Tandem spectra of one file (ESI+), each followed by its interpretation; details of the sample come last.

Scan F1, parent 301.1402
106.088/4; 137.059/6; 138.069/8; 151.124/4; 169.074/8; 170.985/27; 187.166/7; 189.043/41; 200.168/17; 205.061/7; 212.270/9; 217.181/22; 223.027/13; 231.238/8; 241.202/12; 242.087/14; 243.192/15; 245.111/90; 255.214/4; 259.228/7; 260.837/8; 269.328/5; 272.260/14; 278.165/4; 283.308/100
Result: Ion formula probably C16H22NaO4+. Eluted at 22.7 min.

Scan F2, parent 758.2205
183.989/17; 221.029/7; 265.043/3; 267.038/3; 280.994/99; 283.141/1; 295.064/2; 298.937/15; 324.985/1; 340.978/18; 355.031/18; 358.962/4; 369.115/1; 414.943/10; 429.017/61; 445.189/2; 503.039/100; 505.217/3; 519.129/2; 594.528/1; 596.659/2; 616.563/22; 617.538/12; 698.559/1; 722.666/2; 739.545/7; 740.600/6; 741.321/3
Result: Reads as siloxane background ion. A better scan would help confirm this. Eluted at 22.7 min.

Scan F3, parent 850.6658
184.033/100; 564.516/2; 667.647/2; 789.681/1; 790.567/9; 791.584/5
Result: Ion formula probably C50H93NO7P+. A better scan would help confirm this. Much of the strong signal is not assigned to this ion. Eluted at 22.8 min.

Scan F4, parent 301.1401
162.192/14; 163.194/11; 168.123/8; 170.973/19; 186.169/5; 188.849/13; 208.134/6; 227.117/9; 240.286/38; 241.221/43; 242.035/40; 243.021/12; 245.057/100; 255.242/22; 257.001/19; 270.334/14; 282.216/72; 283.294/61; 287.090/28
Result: Ion formula probably C16H22NaO4+. A better scan would help confirm this. Eluted at 22.8 min.

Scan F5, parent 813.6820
184.097/100 "C9H14NO3+"; 184.981/6; 689.566/1; 754.526/4; 795.674/19 "C47H92N2O5P+"; 796.642/11
Result: Ion formula probably C47H94N2O6P+. Eluted at 22.9 min.

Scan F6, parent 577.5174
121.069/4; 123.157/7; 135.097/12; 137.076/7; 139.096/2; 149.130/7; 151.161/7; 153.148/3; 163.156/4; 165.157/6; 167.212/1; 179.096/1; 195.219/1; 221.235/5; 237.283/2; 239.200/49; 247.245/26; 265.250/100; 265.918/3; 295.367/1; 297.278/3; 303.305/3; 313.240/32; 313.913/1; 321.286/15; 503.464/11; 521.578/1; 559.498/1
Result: Ion formula probably C37H69O4+. A better scan would help confirm this. Eluted at 23.1 min.

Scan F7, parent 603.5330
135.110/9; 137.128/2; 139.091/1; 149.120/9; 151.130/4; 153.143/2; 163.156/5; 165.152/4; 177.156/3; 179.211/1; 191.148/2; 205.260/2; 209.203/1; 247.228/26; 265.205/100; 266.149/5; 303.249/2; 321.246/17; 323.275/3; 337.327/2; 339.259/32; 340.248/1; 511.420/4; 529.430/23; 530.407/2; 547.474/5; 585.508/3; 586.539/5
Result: Ion formula probably C39H71O4+. A better scan would help confirm this. Much of the strong signal is not assigned to this ion. Eluted at 23.2 min.

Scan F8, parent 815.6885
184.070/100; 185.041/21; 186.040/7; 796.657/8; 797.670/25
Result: Ion formula probably C47H94N2O6P+. What was isolated is the M+2 isotope of that ion. Eluted at 23.3 min.

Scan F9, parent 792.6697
264.280/57; 282.260/1; 366.359/2; 444.281/1; 600.574/5; 612.561/100 "C45H72+•"; 613.308/2; 614.520/16; 630.571/30 "C45H74O+•"; 667.607/1; 668.558/1
Result: Ion C48H90NO7+, likely [M+H-H2O]+ of C48H91NO8; structure open. A better scan would help confirm this. Eluted at 23.3 min.

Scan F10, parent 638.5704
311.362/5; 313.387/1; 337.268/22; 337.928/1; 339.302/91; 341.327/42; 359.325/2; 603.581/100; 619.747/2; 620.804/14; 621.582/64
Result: Ion formula probably C39H76NO5+. A better scan would help confirm this. Much of the strong signal is not assigned to this ion. Eluted at 23.3 min.

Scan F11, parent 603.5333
93.070/7 "C7H9+"; 95.085/37 "C7H11+"; 97.101/18 "C7H13+"; 107.085/8 "C8H11+"; 109.101/27 "C8H13+"; 111.080/3 "C7H11O+"; 111.117/9 "C8H15+"; 121.101/21 "C9H13+"; 123.117/14 "C9H15+"; 135.117/23 "C10H15+"; 137.132/7 "C10H17+"; 139.112/3 "C9H15O+"; 149.132/12 "C11H17+"; 151.148/5 "C11H19+"; 163.148/6 "C12H19+"; 165.164/4 "C12H21+"; 177.164/3 "C13H21+"; 236.237/12; 237.240/7; 245.226/3 "C18H29+"; 247.242/12 "C18H31+"; 263.237/9 "C18H31O+"; 264.268/20; 265.252/21 "C18H33O+"; 267.268/3 "C18H35O+"; 282.279/4; 339.289/3 "C21H39O3+"; 603.534/100 "precursor"
Result: Ion C39H71O4+, likely [M+H-H2O]+ of C39H72O5; structure open. Likely class: Glycerolipids. Eluted at 23.3 min.

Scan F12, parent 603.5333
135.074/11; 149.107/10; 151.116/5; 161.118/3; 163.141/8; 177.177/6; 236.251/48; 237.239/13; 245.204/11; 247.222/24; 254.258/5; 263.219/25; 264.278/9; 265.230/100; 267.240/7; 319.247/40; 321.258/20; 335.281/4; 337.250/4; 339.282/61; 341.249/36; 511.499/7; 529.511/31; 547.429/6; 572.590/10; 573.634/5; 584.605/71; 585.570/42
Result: Ion formula probably C39H71O4+. Much of the strong signal is not assigned to this ion. Eluted at 23.3 min.

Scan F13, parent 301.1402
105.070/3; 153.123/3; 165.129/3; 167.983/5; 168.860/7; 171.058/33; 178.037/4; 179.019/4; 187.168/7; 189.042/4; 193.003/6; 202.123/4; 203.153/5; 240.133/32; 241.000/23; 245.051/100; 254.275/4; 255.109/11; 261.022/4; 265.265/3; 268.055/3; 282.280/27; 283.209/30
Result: Ion formula probably C16H22NaO4+. A better scan would help confirm this. Eluted at 23.4 min.

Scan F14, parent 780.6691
250.284/5; 264.282/58; 264.902/2; 282.275/1; 354.375/3; 444.319/1; 588.605/4 "C40H78NO+"; 600.615/100; 602.589/16 "C40H76NO2+"; 618.610/30 "C45H78+•"; 655.653/4; 656.629/3; 737.543/3
Result: The ion is C47H90NO7+. Likely class: Sphingolipids. A better scan would help confirm this. Eluted at 23.9 min.

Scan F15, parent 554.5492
270.279/32 "C17H36NO+"; 271.283/3; 283.263/7 "C18H35O2+"; 284.267/1; 288.290/2 "C17H38NO2+"; 298.311/9 "C19H40NO+"; 299.314/1; 311.295/25 "C20H39O2+"; 312.298/3; 554.551/100 "precursor"
Result: Ion formula probably C35H72NO3+. A better scan would help confirm this. Eluted at 23.9 min.

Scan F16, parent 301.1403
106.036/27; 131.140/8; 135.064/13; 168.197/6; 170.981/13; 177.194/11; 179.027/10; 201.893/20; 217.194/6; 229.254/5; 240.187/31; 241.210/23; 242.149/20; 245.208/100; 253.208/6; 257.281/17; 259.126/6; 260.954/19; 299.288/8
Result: Ion formula probably C16H22NaO4+. A better scan would help confirm this. Eluted at 23.9 min.

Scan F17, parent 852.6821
184.004/100; 566.409/3; 579.548/2; 668.546/2; 669.616/2; 791.708/6; 792.602/67 "C47H85O7P+•"; 793.587/33; 834.748/1
Result: Ion formula probably C50H95NO7P+. A better scan would help confirm this. Eluted at 23.9 min.

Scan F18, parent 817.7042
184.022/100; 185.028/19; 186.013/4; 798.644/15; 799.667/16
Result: Ion formula probably C47H96N2O6P+. What was isolated is the M+2 isotope of that ion. Eluted at 24.0 min.

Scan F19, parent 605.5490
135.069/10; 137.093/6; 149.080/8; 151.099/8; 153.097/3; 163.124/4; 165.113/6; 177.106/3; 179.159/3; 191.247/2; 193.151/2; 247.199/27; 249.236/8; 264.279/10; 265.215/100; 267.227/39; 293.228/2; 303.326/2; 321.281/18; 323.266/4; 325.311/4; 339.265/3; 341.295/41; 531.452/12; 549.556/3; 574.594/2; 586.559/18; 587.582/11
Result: Ion formula probably C39H73O4+. Eluted at 24.1 min.

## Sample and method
Organism or sample type: Homo sapiens
Study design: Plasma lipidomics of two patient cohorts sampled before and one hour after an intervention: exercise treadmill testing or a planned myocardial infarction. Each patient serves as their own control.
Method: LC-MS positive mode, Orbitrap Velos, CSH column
Material: plasma
Extract: modified Folch chloroform/methanol
Data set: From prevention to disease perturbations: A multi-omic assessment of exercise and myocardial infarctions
